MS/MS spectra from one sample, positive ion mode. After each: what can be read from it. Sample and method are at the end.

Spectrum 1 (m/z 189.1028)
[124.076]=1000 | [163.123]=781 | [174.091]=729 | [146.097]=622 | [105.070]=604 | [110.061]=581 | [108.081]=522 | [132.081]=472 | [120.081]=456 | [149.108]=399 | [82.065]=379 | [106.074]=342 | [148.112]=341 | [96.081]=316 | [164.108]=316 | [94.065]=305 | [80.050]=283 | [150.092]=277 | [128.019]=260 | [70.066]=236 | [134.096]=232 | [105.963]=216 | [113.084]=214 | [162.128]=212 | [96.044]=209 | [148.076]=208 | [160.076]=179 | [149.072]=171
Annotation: Ion formula C11H13N2O+; adduct and structure open. A better scan would help confirm this. Confidence 0.94. tR 3.1 min.
Fragment ions: 70.066: C4H8N+ (loss of C7H5NO) | 80.050: C5H6N+ (loss of C6H7NO) | 82.065: C5H8N+ (loss of C6H5NO) | 94.065: C6H8N+ (loss of C5H5NO) | 96.044: C5H6NO+ (loss of C6H7N) | 96.081: C6H10N+ (loss of C5H3NO) | 105.070: C8H9+ (loss of C3H4N2O) | 108.081: C7H10N+ (loss of C4H3NO) | 110.061: C6H8NO+ (loss of C5H5N) | 120.081: C8H10N+ (loss of C3H3NO) | 124.076: C7H10NO+ (loss of C4H3N) | 132.081: C9H10N+ (loss of C2H3NO) | 134.096: C9H12N+ (loss of C2HNO) | 146.097: C10H12N+ (loss of HNCO) | 148.076: C9H10NO+ (loss of C2H3N) | 149.072: C8H9N2O+ (loss of C3H4) | 150.092: C9H12NO+ (loss of C2HN) | 160.076: C10H10NO+ (loss of CH3N)

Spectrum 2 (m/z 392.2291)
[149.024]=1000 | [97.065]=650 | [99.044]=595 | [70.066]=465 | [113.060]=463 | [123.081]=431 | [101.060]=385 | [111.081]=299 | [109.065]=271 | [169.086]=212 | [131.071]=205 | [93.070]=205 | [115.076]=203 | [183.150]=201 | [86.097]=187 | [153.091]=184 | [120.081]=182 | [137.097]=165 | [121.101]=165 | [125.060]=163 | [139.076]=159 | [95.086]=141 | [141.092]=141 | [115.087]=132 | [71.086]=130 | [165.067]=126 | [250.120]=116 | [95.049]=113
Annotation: Ion formula C18H34NO8+; adduct and structure open. A better scan would help confirm this. Confidence 0.94. tR 3.1 min.
Fragment ions: 71.086: C5H11+ | 93.070: C7H9+ | 95.049: C6H7O+ | 95.086: C7H11+ | 97.065: C6H9O+ | 99.044: C5H7O2+ | 101.060: C5H9O2+ | 109.065: C7H9O+ | 111.081: C7H11O+ | 113.060: C6H9O2+ | 115.076: C6H11O2+ | 121.101: C9H13+ | 123.081: C8H11O+ | 125.060: C7H9O2+ | 131.071: C6H11O3+ | 137.097: C9H13O+ | 139.076: C8H11O2+ | 141.092: C8H13O2+ | 149.024: C8H5O3+ | 153.091: C9H13O2+ | 169.086: C9H13O3+

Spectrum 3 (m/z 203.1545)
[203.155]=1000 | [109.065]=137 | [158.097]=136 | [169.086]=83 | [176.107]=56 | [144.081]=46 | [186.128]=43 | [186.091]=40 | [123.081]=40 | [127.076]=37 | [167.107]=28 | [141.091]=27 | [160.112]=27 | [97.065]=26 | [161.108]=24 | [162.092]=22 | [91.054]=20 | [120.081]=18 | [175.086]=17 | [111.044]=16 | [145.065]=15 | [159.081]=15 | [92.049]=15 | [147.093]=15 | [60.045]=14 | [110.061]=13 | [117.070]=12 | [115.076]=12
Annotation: Best ion formula, uncertain: C13H19N2+. A better scan would help confirm this. tR 3.1 min.

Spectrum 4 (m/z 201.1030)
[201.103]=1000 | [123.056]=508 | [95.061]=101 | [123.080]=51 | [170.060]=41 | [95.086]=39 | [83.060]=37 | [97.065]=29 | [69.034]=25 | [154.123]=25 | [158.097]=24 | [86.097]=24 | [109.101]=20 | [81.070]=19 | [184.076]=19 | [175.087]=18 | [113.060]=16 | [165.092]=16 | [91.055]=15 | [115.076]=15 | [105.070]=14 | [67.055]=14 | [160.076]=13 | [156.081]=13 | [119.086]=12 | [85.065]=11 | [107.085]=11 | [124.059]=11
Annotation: Ion C12H13N2O+, likely [M+H]+ of C12H12N2O; structure open. Confidence 0.83. tR 3.1 min.
Fragment ions: 69.034: C4H5O+ (loss of C8H8N2) | 83.060: C4H7N2+ (loss of C8H6O) | 95.061: C5H7N2+ (loss of C7H6O) | 123.056: C6H7N2O+ (loss of C6H6) | 123.080: C8H11O+ (loss of C4H2N2) | 158.097: C11H12N+ (loss of HNCO) | 170.060: C11H8NO+ (loss of CH5N) | 201.103: C12H13N2O+ precursor

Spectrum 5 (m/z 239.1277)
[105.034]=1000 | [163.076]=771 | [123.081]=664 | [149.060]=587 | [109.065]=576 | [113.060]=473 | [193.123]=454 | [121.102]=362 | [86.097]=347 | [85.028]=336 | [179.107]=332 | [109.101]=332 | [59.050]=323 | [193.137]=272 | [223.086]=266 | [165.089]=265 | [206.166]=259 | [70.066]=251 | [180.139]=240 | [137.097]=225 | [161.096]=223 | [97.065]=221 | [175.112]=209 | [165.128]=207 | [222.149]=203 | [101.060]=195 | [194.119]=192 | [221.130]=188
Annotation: Mass differences fit CH2O2 to 193.123, C2H4O2 to 179.107, CH2O2 + H2O to 175.112, C2H2O3 to 165.128. Low-mass fragments fit 165.128 C11H17O+, 137.097 C9H13O+, 123.081 C8H11O+, 121.102 C9H13+, 109.101 C8H13+, 109.065 C7H9O+, 101.060 C5H9O2+, 97.065 C6H9O+, 86.097 C5H12N+, 85.028 C4H5O2+, 70.066 C4H8N+, 59.050 C3H7O+. Possible markers: 86.097 (leucine or isoleucine immonium), 70.066 (proline immonium). No confident formula. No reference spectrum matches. tR 3.2 min.

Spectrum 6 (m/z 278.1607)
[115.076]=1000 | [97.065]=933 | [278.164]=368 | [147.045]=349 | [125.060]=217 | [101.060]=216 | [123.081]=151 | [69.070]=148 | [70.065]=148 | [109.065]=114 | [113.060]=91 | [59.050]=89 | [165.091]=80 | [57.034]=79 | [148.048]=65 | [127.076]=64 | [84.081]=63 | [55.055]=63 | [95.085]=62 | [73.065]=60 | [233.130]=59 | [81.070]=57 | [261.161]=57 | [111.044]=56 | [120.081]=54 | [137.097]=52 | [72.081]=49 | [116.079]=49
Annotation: Ion C12H24NO6+, likely [M+NH4]+ of C12H20O6; structure open. Confidence 0.89. tR 3.2 min.
Fragment ions: 55.055: C4H7+ | 57.034: C3H5O+ | 59.050: C3H7O+ | 69.070: C5H9+ | 73.065: C4H9O+ | 81.070: C6H9+ (loss of C6H15NO6) | 95.085: C7H11+ (loss of C5H13NO6) | 97.065: C6H9O+ (loss of C6H15NO5) | 101.060: C5H9O2+ (loss of C7H15NO4) | 109.065: C7H9O+ (loss of C5H15NO5) | 111.044: C6H7O2+ (loss of C6H17NO4) | 113.060: C6H9O2+ (loss of C6H15NO4) | 115.076: C6H11O2+ (loss of C6H13NO4) | 123.081: C8H11O+ (loss of C4H13NO5) | 125.060: C7H9O2+ (loss of C5H15NO4) | 127.076: C7H11O2+ (loss of C5H13NO4) | 137.097: C9H13O+ (loss of C3H11NO5) | 147.045: C9H7O2+ (loss of C3H17NO4) | 165.091: C10H13O2+ (loss of C2H11NO4)

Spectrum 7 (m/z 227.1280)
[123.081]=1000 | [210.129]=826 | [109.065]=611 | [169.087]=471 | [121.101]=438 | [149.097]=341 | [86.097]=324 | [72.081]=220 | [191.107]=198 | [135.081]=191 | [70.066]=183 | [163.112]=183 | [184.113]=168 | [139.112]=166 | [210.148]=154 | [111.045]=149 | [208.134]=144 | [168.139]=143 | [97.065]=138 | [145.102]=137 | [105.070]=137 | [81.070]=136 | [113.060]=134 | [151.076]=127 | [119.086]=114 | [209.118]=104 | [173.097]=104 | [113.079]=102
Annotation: Mass differences fit H2O to 209.118, 2 H2O to 191.107, CH2O2 + H2O to 163.112, C6H10O4 to 81.070. Low-mass fragments fit 163.112 C11H15O+, 151.076 C9H11O2+, 149.097 C10H13O+, 139.112 C9H15O+, 135.081 C9H11O+, 123.081 C8H11O+, 121.101 C9H13+, 119.086 C9H11+, 113.060 C6H9O2+, 111.045 C6H7O2+, 109.065 C7H9O+, 105.070 C8H9+, 97.065 C6H9O+, 86.097 C5H12N+, 81.070 C6H9+, 72.081 C4H10N+, 70.066 C4H8N+. Possible markers: 86.097 (leucine or isoleucine immonium), 70.066 (proline immonium). No confident formula. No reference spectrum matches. tR 3.2 min.

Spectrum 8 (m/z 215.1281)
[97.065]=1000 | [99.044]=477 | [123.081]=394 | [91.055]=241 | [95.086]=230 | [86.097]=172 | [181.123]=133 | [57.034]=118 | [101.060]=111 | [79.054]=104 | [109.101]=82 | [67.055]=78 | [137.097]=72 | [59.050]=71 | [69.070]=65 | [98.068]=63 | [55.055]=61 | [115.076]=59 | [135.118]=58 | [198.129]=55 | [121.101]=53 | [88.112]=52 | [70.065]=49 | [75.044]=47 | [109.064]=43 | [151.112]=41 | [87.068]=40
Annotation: Low-mass fragments fit 137.097 C9H13O+, 135.118 C10H15+, 123.081 C8H11O+, 121.101 C9H13+, 115.076 C6H11O2+, 109.101 C8H13+, 101.060 C5H9O2+, 99.044 C5H7O2+, 97.065 C6H9O+, 95.086 C7H11+, 86.097 C5H12N+, 79.054 C6H7+, 69.070 C5H9+, 67.055 C5H7+, 59.050 C3H7O+, 57.034 C3H5O+, 55.055 C4H7+. Possible markers: 86.097 (leucine or isoleucine immonium). No confident formula. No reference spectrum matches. tR 3.2 min.

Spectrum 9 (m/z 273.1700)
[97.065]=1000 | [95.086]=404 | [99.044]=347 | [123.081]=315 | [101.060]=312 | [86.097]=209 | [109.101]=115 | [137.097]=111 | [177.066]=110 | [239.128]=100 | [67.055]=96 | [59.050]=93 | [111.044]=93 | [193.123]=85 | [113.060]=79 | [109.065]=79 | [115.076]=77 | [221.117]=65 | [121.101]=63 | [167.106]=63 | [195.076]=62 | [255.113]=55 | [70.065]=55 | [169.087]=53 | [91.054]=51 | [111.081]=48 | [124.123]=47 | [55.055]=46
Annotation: Low-mass fragments fit 137.097 C9H13O+, 123.081 C8H11O+, 121.101 C9H13+, 115.076 C6H11O2+, 113.060 C6H9O2+, 111.044 C6H7O2+, 109.101 C8H13+, 109.065 C7H9O+, 101.060 C5H9O2+, 99.044 C5H7O2+, 97.065 C6H9O+, 95.086 C7H11+, 86.097 C5H12N+, 70.065 C4H8N+, 67.055 C5H7+, 59.050 C3H7O+. Possible markers: 86.097 (leucine or isoleucine immonium). No confident formula. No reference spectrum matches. tR 3.3 min.

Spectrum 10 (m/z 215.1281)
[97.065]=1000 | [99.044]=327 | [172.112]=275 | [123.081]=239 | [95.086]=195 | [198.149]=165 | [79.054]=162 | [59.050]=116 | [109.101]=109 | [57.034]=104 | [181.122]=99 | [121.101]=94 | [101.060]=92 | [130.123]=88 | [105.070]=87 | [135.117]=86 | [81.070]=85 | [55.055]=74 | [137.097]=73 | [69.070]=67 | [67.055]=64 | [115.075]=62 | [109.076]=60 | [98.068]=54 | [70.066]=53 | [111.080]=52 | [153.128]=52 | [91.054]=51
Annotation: Candidate ion formulas, none certain: C11H19O4+ (score 0.64, explains 84%). Assuming C11H19O4+: peaks explained: 153.128 C10H17O+, 137.097 C9H13O+, 135.117 C10H15+, 123.081 C8H11O+, 121.101 C9H13+, 115.075 C6H11O2+, 111.080 C7H11O+, 109.101 C8H13+, 105.070 C8H9+, 101.060 C5H9O2+, 99.044 C5H7O2+, 97.065 C6H9O+, 95.086 C7H11+, 91.054 C7H7+, 81.070 C6H9+, 79.054 C6H7+, 69.070 C5H9+, 67.055 C5H7+, 59.050 C3H7O+, 57.034 C3H5O+, 55.055 C4H7+. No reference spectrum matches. tR 3.3 min.

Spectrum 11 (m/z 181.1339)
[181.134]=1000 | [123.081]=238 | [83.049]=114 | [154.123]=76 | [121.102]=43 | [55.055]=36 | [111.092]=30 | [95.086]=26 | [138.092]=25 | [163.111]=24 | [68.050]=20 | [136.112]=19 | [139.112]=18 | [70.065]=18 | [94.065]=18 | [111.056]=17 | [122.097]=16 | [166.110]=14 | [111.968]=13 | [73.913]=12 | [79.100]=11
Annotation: Ion C10H17N2O+, likely [M+H]+ of C10H16N2O; structure open. Confidence 0.73. tR 3.3 min.
Fragment ions: 55.055: C4H7+ (loss of C6H10N2O) | 68.050: C4H6N+ (loss of C6H11NO) | 70.065: C4H8N+ (loss of C6H9NO) | 83.049: C5H7O+ (loss of C5H10N2) | 94.065: C6H8N+ (loss of C4H9NO) | 95.086: C7H11+ (loss of C3H6N2O) | 111.056: C5H7N2O+ (loss of C5H10) | 111.092: C6H11N2+ (loss of C4H6O) | 121.102: C9H13+ (loss of CH4N2O) | 122.097: C8H12N+ (loss of C2H5NO) | 123.081: C8H11O+ (loss of C2H6N2) | 136.112: C9H14N+ (loss of CH3NO) | 138.092: C8H12NO+ (loss of C2H5N) | 139.112: C9H15O+ (loss of CH2N2) | 154.123: C9H16NO+ (loss of HCN) | 181.134: C10H17N2O+ precursor

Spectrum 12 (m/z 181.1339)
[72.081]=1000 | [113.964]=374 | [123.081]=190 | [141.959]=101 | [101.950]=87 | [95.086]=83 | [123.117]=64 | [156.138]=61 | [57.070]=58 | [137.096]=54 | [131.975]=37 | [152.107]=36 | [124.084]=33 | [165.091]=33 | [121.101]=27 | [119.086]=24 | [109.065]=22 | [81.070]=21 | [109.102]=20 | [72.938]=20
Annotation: Ion C10H17N2O+, likely [M+H]+ of C10H16N2O; structure open. Confidence 0.74. tR 3.3 min.
Fragment ions: 57.070: C4H9+ (loss of C6H8N2O) | 72.081: C4H10N+ (loss of C6H7NO) | 95.086: C7H11+ (loss of C3H6N2O) | 123.081: C8H11O+ (loss of C2H6N2) | 123.117: C9H15+ (loss of CH2N2O) | 137.096: C9H13O+ (loss of CH4N2)

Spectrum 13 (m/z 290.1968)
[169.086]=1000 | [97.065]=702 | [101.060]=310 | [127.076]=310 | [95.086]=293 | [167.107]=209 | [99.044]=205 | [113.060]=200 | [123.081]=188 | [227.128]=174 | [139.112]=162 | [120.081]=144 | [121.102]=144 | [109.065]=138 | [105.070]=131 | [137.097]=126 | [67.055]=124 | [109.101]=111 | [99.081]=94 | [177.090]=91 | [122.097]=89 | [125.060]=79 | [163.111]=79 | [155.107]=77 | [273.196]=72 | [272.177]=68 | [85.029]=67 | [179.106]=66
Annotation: Ion C14H28NO5+, likely [M+NH4]+ of C14H24O5; structure open. Confidence 0.87. tR 3.3 min.
Fragment ions: 67.055: C5H7+ | 85.029: C4H5O2+ | 95.086: C7H11+ (loss of C7H17NO5) | 97.065: C6H9O+ (loss of C8H19NO4) | 99.044: C5H7O2+ (loss of C9H21NO3) | 99.081: C6H11O+ (loss of C8H17NO4) | 101.060: C5H9O2+ (loss of C9H19NO3) | 105.070: C8H9+ (loss of C6H19NO5) | 109.065: C7H9O+ (loss of C7H19NO4) | 109.101: C8H13+ (loss of C6H15NO5) | 113.060: C6H9O2+ (loss of C8H19NO3) | 121.102: C9H13+ (loss of C5H15NO5) | 123.081: C8H11O+ (loss of C6H17NO4) | 125.060: C7H9O2+ (loss of C7H19NO3) | 127.076: C7H11O2+ (loss of C7H17NO3) | 137.097: C9H13O+ (loss of C5H15NO4) | 139.112: C9H15O+ (loss of C5H13NO4) | 155.107: C9H15O2+ (loss of C5H13NO3) | 163.111: C11H15O+ (loss of C3H13NO4) | 227.128: C12H19O4+ (loss of C2H9NO)

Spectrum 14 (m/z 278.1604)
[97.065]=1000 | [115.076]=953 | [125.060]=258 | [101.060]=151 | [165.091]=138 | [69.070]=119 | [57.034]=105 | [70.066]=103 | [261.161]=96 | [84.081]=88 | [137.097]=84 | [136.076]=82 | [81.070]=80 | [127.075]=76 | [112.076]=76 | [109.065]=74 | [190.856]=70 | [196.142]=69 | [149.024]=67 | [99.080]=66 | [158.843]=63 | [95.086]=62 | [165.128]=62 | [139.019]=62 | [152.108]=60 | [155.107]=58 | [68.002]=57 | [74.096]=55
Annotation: Candidate ion formulas, none certain: C12H24NO6+ (score 0.79, explains 89%). Assuming C12H24NO6+: fragment formulas: 165.128 C11H17O+, 165.091 C10H13O2+, 155.107 C9H15O2+, 152.108 C9H14NO+, 149.024 C8H5O3+, 137.097 C9H13O+, 127.075 C7H11O2+, 125.060 C7H9O2+, 115.076 C6H11O2+, 109.065 C7H9O+, 101.060 C5H9O2+, 99.080 C6H11O+, 97.065 C6H9O+, 95.086 C7H11+, 81.070 C6H9+, 69.070 C5H9+, 57.034 C3H5O+. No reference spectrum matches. tR 3.3 min.

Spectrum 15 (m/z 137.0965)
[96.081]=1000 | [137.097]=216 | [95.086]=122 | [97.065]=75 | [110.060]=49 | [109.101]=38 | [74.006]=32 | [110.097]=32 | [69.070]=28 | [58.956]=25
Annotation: Best ion formula, uncertain: C9H13O+. Much of the strong signal is not assigned to this ion. tR 3.3 min.

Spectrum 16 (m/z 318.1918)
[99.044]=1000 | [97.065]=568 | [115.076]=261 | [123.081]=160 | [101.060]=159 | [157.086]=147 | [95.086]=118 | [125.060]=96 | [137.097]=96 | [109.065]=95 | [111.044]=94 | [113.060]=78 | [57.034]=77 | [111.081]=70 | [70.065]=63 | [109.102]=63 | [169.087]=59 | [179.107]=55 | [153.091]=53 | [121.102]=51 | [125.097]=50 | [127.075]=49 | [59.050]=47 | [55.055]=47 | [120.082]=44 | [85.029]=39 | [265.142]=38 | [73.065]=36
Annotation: Ion C15H28NO6+, likely [M+NH4]+ of C15H24O6; structure open. Confidence 0.88. tR 3.3 min.
Candidates for C15H24O6 [M+NH4]+, with the chance of each: 11% CC=COC1C(C2COC(C)(C)O2)OC2OC(C)(C)OC21 | 89% none of these
Fragment ions: 55.055: C4H7+ | 57.034: C3H5O+ | 59.050: C3H7O+ | 95.086: C7H11+ | 97.065: C6H9O+ | 99.044: C5H7O2+ | 101.060: C5H9O2+ | 109.065: C7H9O+ | 109.102: C8H13+ | 111.044: C6H7O2+ | 111.081: C7H11O+ | 113.060: C6H9O2+ | 115.076: C6H11O2+ | 121.102: C9H13+ (loss of C6H15NO6) | 123.081: C8H11O+ (loss of C7H17NO5) | 125.060: C7H9O2+ (loss of C8H19NO4) | 125.097: C8H13O+ (loss of C7H15NO5) | 127.075: C7H11O2+ (loss of C8H17NO4) | 137.097: C9H13O+ (loss of C6H15NO5) | 153.091: C9H13O2+ (loss of C6H15NO4) | 157.086: C8H13O3+ (loss of C7H15NO3) | 169.087: C9H13O3+ (loss of C6H15NO3)

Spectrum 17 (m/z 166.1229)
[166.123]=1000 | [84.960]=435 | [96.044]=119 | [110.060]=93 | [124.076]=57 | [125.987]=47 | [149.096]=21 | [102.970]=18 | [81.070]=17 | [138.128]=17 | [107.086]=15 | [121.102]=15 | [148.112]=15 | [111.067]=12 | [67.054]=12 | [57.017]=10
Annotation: Best ion formula, uncertain: C10H16NO+. tR 3.4 min.

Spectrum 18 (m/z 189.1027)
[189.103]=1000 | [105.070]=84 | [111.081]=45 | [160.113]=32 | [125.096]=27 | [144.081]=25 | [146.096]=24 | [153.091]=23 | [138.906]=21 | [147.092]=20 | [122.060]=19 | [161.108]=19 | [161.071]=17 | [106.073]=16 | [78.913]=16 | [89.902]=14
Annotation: Ion formula C11H13N2O+; adduct and structure open. A better scan would help confirm this. Confidence 0.94. tR 3.4 min.
Fragment ions: 105.070: C8H9+ (loss of C3H4N2O) | 111.081: C7H11O+ (loss of C4H2N2) | 122.060: C7H8NO+ (loss of C4H5N) | 144.081: C10H10N+ (loss of CH3NO) | 146.096: C10H12N+ (loss of HNCO) | 147.092: C9H11N2+ (loss of C2H2O) | 161.071: C9H9N2O+ (loss of C2H4) | 161.108: C10H13N2+ (loss of CO) | 189.103: C11H13N2O+ precursor

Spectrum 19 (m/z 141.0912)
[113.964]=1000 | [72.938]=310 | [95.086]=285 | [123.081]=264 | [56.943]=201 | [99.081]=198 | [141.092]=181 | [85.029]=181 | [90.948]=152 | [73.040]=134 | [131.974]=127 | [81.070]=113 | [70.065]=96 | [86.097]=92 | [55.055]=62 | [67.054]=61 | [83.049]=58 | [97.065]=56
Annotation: Ion C8H13O2+, likely [M+H]+ of C8H12O2; structure open. Much of the strong signal is not assigned to this ion. tR 3.4 min.

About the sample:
Sample origin: Homo sapiens
Mass spectrometer: Q Exactive
Treatment: hydrogen peroxide bleaching
Material: tooth crown (enamel and dentin)
Method: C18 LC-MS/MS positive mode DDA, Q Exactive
Study: phase 3 300 human teeth samples
Tags: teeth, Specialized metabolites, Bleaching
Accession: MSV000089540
